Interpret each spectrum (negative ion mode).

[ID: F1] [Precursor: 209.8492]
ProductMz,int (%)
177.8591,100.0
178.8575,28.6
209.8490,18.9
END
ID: Likely inorganic or metal-containing ion. This scan alone may not settle the call. Estimated probability 0.78. It comes off at 1562 s. Energy setting: 21.5.

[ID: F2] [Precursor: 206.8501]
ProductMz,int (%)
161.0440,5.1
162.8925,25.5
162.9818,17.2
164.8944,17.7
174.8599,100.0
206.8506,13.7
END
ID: Likely inorganic or metal-containing ion. Estimated probability 0.80. The spectrum may be mixed. It comes off at 1563 s. Energy setting: 21.5.

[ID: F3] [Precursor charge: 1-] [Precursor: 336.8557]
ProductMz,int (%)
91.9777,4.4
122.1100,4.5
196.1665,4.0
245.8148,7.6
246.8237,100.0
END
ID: Likely inorganic or metal-containing ion. Estimated probability 0.65. It comes off at 1563 s. Energy setting: 21.5.

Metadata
Organism: Solanum lycopersicum
Mass spectrometer: Thermo Q Exactive Plus Orbitrap
Study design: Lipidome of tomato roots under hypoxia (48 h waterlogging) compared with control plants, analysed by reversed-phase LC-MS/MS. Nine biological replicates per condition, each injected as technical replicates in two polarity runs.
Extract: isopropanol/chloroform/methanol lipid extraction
Strain: Moneymaker
Material: roots
Method: C30 reversed phase, negative mode
Treatment: hypoxia (48 h waterlogging)
Study: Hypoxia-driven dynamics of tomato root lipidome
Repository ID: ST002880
